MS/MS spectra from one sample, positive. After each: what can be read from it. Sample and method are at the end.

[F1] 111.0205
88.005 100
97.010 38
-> C2H8O3P+; most likely C2H7O3P as [M+H]+. No structure assigned. Much of the strong signal is not assigned to this ion. Elutes at 7.4 min.

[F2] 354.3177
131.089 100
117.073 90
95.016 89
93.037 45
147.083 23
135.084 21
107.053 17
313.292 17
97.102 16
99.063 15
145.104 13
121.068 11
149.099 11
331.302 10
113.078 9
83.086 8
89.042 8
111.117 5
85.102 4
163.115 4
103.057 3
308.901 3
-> By mass alone: 97.102 C7H13+, 83.086 C6H11+. Elutes at 7.4 min.

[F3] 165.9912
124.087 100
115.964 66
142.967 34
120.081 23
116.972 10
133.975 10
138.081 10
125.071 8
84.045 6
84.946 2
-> No confident match or formula. Elutes at 7.4 min.

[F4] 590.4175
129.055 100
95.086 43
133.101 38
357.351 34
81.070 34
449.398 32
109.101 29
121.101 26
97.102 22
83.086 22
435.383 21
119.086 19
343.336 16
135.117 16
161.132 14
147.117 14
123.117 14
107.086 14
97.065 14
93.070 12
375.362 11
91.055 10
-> Tentative composition C31H61NO7P+. Likely class: Glycerophospholipids. Elutes at 7.4 min.
Peak assignments: m/z 81.070 C6H9+; m/z 83.086 C6H11+; m/z 91.055 C7H7+; m/z 93.070 C7H9+; m/z 95.086 C7H11+; m/z 97.065 C6H9O+; m/z 97.102 C7H13+; m/z 107.086 C8H11+; m/z 109.101 C8H13+; m/z 119.086 C9H11+; m/z 121.101 C9H13+; m/z 123.117 C9H15+; m/z 129.055 C6H9O3+; m/z 133.101 C10H13+; m/z 135.117 C10H15+; m/z 147.117 C11H15+; m/z 161.132 C12H17+; m/z 343.336 C25H43+; m/z 357.351 C26H45+; m/z 375.362 C26H47O+; m/z 435.383 C28H51O3+; m/z 449.398 C29H53O3+

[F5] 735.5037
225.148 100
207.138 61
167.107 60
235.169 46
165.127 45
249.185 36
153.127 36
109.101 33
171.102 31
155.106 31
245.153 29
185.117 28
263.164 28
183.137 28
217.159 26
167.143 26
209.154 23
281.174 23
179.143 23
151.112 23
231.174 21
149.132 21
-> C42H71O10+; most likely C42H70O10 as [M+H]+. No structure assigned. Elutes at 7.4 min.
Peak assignments: m/z 109.101 C8H13+; m/z 149.132 C11H17+; m/z 151.112 C10H15O+; m/z 153.127 C10H17O+; m/z 155.106 C9H15O2+; m/z 165.127 C11H17O+; m/z 167.107 C10H15O2+; m/z 167.143 C11H19O+; m/z 171.102 C9H15O3+; m/z 179.143 C12H19O+; m/z 183.137 C11H19O2+; m/z 185.117 C10H17O3+; m/z 207.138 C13H19O2+; m/z 209.154 C13H21O2+; m/z 217.159 C15H21O+; m/z 225.148 C13H21O3+; m/z 231.174 C16H23O+; m/z 235.169 C15H23O2+; m/z 249.185 C16H25O2+
Possible structures (probability): 17-Epi-deoxy(O-8)-salinomycin, CCC(C(=O)O)C1CCC(C)C(C(C)C(O)C(C)C(=O)C(CC)C2OC3(C=CCC4(CCC(C)(C5CCC(O)(CC)C(C)O5)O4)O3)C(C)CC2C)O1 as [M+H]+ (0.23); CCC(C(=O)O)C1CCC(C)C(C(C)C(O)C(C)C(=O)C(CC)C2OC3(CCC(O)C4(CCC(C)(C5CCC(O)(CC)C(C)O5)O4)O3)C(C)CC2C)O1 as [M+H-H2O]+ (0.10); CCC1CCC(C2(C)CCC3(O2)OC2(CCC3=O)OC(C(CC)C(=O)C(C)C(O)C(C)C3OC(C(CC)C(=O)O)CCC3C)C(C)CC2C)OC1C as [M+H]+ (0.05); CCC(C(=O)O)C1CCC(C)C(C(C)CC(C)C(=O)C(CC)C2OC3(OC4(C=CC3O)CCC(C)(C3CCC(O)(CC)C(C)O3)O4)C(C)CC2C)O1 as [M+H]+ (0.04); CCC(CC(C)C(O)C(C)C1OC(C(CC)C(=O)O)CCC1C)C1OC2(C=CC(=O)C3(CCC(C)(C4CCC(O)(CC)C(C)O4)O3)O2)C(C)CC1C as [M+H]+ (0.03); not listed (0.55)

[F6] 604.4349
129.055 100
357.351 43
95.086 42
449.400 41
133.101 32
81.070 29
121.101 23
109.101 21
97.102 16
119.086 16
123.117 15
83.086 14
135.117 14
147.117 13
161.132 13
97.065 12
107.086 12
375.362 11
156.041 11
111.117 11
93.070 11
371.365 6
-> C32H63NO7P+; most likely C32H62NO7P as [M+H]+. No structure assigned. Likely class: Glycerophospholipids. Elutes at 7.4 min.
Peak assignments: m/z 81.070 C6H9+; m/z 83.086 C6H11+; m/z 93.070 C7H9+; m/z 95.086 C7H11+; m/z 97.065 C6H9O+; m/z 97.102 C7H13+; m/z 107.086 C8H11+; m/z 109.101 C8H13+; m/z 111.117 C8H15+; m/z 119.086 C9H11+; m/z 121.101 C9H13+; m/z 123.117 C9H15+; m/z 129.055 C6H9O3+; m/z 133.101 C10H13+; m/z 135.117 C10H15+; m/z 147.117 C11H15+; m/z 156.041 C3H11NO4P+; m/z 161.132 C12H17+; m/z 357.351 C26H45+; m/z 375.362 C26H47O+; m/z 449.400 C29H53O3+

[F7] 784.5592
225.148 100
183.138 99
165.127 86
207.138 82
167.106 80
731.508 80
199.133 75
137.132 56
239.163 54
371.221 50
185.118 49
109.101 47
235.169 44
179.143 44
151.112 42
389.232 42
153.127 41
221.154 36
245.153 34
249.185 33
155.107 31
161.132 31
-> By mass alone: 161.132 C12H17+, 151.112 C10H15O+, 137.132 C10H17+, 109.101 C8H13+. Elutes at 7.4 min.

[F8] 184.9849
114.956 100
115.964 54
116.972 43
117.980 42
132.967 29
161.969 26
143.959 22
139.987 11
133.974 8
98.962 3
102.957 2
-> Likely inorganic or metal-containing ion. Elutes at 7.3 min.

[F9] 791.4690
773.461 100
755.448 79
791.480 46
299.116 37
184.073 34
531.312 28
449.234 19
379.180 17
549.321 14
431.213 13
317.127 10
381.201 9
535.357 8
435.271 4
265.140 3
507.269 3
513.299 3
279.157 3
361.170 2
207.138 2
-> Precursor loses H2O to 773.461, 2 H2O to 755.448. Elutes at 7.3 min.

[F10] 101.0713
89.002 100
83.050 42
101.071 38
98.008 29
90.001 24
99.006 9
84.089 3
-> Tentative composition C4H9N2O+. This spectrum alone may not be enough to confirm it. Much of the strong signal is not assigned to this ion. Elutes at 7.4 min.

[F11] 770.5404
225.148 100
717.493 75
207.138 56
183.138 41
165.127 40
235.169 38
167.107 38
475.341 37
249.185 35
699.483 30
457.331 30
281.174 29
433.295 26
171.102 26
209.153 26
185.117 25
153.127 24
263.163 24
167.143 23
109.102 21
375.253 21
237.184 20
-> Tentatively CCC(C(=O)O)C1CCC(C)C(C(C)C(O)C(C)C(=O)C(CC)C2OC3(CCC(O)C4(CCC(C)(C5CCC(O)(CC)C(C)O5)O4)O3)C(C)CC2C)O1 or a related isomer (C42H72O11, [M+NH4]+). Likely class: Prenol lipids. Elutes at 7.4 min.
Peak assignments: m/z 109.102 C8H13+; m/z 153.127 C10H17O+; m/z 165.127 C11H17O+; m/z 167.107 C10H15O2+; m/z 167.143 C11H19O+; m/z 171.102 C9H15O3+; m/z 183.138 C11H19O2+; m/z 185.117 C10H17O3+; m/z 207.138 C13H19O2+; m/z 209.153 C13H21O2+; m/z 225.148 C13H21O3+; m/z 235.169 C15H23O2+; m/z 249.185 C16H25O2+; m/z 281.174 C16H25O4+; m/z 375.253 C23H35O4+; m/z 433.295 C26H41O5+; m/z 475.341 C29H47O5+; m/z 699.483 C42H67O8+ loss of H9NO3; m/z 717.493 C42H69O9+ loss of 2 H2O + NH3
Possible structures for C42H72O11 [M+NH4]+ (probability): CCC(C(=O)O)C1CCC(C)C(C(C)C(O)C(C)C(=O)C(CC)C2OC3(CCC(O)C4(CCC(C)(C5CCC(O)(CC)C(C)O5)O4)O3)C(C)CC2C)O1 (0.41); CCCCCC(OC(C)O)C1(C)CCC2(O1)OC1(CCC2=O)OC(C(CC)C(=O)C(C)C(O)C(C)C2OC(C(CC)C(=O)O)CCC2C)C(C)CC1C (0.07); CCC(C(=O)O)C1CCCC(C(C)C(O)C(C)C(=O)C(CC)C2OC3(CCC(OC)C4(CCC(C)(C5CCC(O)(CC)C(C)O5)O4)O3)C(C)CC2C)O1 (0.03); not listed (0.49)

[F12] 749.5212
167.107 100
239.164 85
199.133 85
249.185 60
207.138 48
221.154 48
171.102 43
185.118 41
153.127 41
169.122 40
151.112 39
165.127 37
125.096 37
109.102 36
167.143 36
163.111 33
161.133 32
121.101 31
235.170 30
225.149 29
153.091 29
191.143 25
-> Tentatively CCC(C(C)=O)C1CCC(C)C(C(C)C(O)C(C)C(=O)C(CC)C2OC3(C=CC(O)C4(CCC(C)(C5CCC(O)(CC)C(C)O5)O4)O3)C(C)CC2C)O1 or a related isomer (C43H72O10, [M+H]+). Elutes at 7.3 min.
Peak assignments: m/z 109.102 C8H13+; m/z 121.101 C9H13+; m/z 125.096 C8H13O+; m/z 151.112 C10H15O+; m/z 153.091 C9H13O2+; m/z 153.127 C10H17O+; m/z 161.133 C12H17+; m/z 163.111 C11H15O+; m/z 165.127 C11H17O+; m/z 167.107 C10H15O2+; m/z 167.143 C11H19O+; m/z 169.122 C10H17O2+; m/z 171.102 C9H15O3+; m/z 185.118 C10H17O3+; m/z 191.143 C13H19O+; m/z 199.133 C11H19O3+; m/z 207.138 C13H19O2+; m/z 221.154 C14H21O2+; m/z 225.149 C13H21O3+; m/z 235.170 C15H23O2+; m/z 239.164 C14H23O3+; m/z 249.185 C16H25O2+
Possible structures for C43H72O10 [M+H]+ (probability): CCC(C(=O)O)C1OC(C(C)C(O)C(C)C(=O)C(CC)C2OC3(C=CCC4(CCC(C)(C5CCC(O)(CC)C(C)O5)O4)O3)C(C)CC2C)C(C)CC1C (0.11); CCC(C(C)=O)C1CCC(C)C(C(C)C(O)C(C)C(=O)C(CC)C2OC3(C=CC(O)C4(CCC(C)(C5CCC(O)(CC)C(C)O5)O4)O3)C(C)CC2C)O1 (0.04); not listed (0.85)

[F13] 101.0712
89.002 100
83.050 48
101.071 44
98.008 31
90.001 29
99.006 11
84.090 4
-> Tentative composition C4H9N2O+. This spectrum alone may not be enough to confirm it. Much of the strong signal is not assigned to this ion. Elutes at 7.3 min.

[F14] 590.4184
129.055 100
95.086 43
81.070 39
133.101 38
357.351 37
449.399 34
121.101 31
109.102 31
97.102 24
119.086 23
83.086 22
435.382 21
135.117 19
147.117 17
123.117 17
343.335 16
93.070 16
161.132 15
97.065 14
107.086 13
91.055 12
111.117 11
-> C31H61NO7P+; most likely C31H60NO7P as [M+H]+. No structure assigned. Elutes at 7.3 min.
Peak assignments: m/z 81.070 C6H9+; m/z 83.086 C6H11+; m/z 91.055 C7H7+; m/z 93.070 C7H9+; m/z 95.086 C7H11+; m/z 97.065 C6H9O+; m/z 97.102 C7H13+; m/z 107.086 C8H11+; m/z 109.102 C8H13+; m/z 111.117 C8H15+; m/z 119.086 C9H11+; m/z 121.101 C9H13+; m/z 123.117 C9H15+; m/z 129.055 C6H9O3+; m/z 133.101 C10H13+; m/z 135.117 C10H15+; m/z 147.117 C11H15+; m/z 161.132 C12H17+; m/z 343.335 C25H43+; m/z 357.351 C26H45+; m/z 435.382 C28H51O3+; m/z 449.399 C29H53O3+

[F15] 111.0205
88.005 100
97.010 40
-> Tentative composition C2H8O3P+. A better scan would help confirm this. Much of the strong signal is not assigned to this ion. Elutes at 7.3 min.

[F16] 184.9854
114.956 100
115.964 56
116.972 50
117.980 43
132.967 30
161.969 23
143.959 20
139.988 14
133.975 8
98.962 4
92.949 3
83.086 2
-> Likely inorganic or metal-containing ion. Elutes at 7.4 min.

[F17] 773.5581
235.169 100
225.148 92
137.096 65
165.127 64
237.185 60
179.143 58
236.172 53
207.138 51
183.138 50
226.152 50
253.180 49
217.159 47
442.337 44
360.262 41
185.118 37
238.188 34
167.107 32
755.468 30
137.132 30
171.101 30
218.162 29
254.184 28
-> Tentative composition C42H78NO11+. What was isolated is the M+1 isotope of that ion. Elutes at 7.3 min.

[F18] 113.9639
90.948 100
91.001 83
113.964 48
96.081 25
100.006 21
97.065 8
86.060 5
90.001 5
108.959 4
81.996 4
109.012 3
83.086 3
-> Unknown. Elutes at 7.3 min.

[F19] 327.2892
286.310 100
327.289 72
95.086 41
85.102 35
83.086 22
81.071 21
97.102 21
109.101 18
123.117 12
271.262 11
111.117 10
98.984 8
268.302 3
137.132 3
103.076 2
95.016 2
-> Composition C20H39O3+; not identified further. Likely class: Glycerolipids. Elutes at 7.3 min.
Peak assignments: m/z 81.071 C6H9+; m/z 83.086 C6H11+; m/z 85.102 C6H13+; m/z 95.086 C7H11+; m/z 97.102 C7H13+; m/z 109.101 C8H13+; m/z 111.117 C8H15+; m/z 123.117 C9H15+; m/z 327.289 precursor

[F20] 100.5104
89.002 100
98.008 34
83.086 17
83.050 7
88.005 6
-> Unknown. Elutes at 7.3 min.

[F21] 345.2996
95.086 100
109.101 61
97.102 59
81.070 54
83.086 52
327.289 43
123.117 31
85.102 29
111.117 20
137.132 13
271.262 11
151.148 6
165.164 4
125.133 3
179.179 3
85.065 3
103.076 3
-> C20H41O4+; most likely C20H40O4 as [M+H]+. No structure assigned. Elutes at 7.3 min.
Peak assignments: m/z 81.070 C6H9+; m/z 83.086 C6H11+; m/z 85.102 C6H13+; m/z 95.086 C7H11+; m/z 97.102 C7H13+; m/z 109.101 C8H13+; m/z 111.117 C8H15+; m/z 123.117 C9H15+; m/z 137.132 C10H17+; m/z 151.148 C11H19+; m/z 327.289 C20H39O3+ loss of H2O

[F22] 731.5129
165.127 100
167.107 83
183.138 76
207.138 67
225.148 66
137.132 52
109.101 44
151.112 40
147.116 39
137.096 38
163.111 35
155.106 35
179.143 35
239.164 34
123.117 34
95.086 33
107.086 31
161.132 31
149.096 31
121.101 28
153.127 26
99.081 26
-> Tentative composition C43H71O9+. Elutes at 7.4 min.
Peak assignments: m/z 95.086 C7H11+; m/z 99.081 C6H11O+; m/z 107.086 C8H11+; m/z 109.101 C8H13+; m/z 121.101 C9H13+; m/z 123.117 C9H15+; m/z 137.096 C9H13O+; m/z 137.132 C10H17+; m/z 147.116 C11H15+; m/z 149.096 C10H13O+; m/z 151.112 C10H15O+; m/z 153.127 C10H17O+; m/z 155.106 C9H15O2+; m/z 161.132 C12H17+; m/z 163.111 C11H15O+; m/z 165.127 C11H17O+; m/z 167.107 C10H15O2+; m/z 179.143 C12H19O+; m/z 183.138 C11H19O2+; m/z 207.138 C13H19O2+; m/z 225.148 C13H21O3+; m/z 239.164 C14H23O3+
Possible structures for C43H72O10 [M+H-H2O]+ (probability): CCC(C(=O)O)C1OC(C(C)C(O)C(C)C(=O)C(CC)C2OC3(C=CCC4(CCC(C)(C5CCC(O)(CC)C(C)O5)O4)O3)C(C)CC2C)C(C)CC1C (0.24); CCC(C(=O)O)C1CCC(C)C(C(C)C(O)C(C)C(=O)C(CC)C2OC3(C=CC(O)C4(CCC(C)(C5CCC(C)(CC)C(C)O5)O4)O3)C(C)CC2C)O1 (0.05); not listed (0.71)

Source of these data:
Organism or sample type: Streptomyces albus
Instrument: Q Exactive
Preparation in this study: Grown on ISP2 agar for 6 days; extracted with butanol or methanol; analysed on a Q Exactive.
Sample metadata: strain: ATCC 21838; time: 6 days; medium: ISP2 agar
Data set: Streptomyces albus ATCC 21838
Accession: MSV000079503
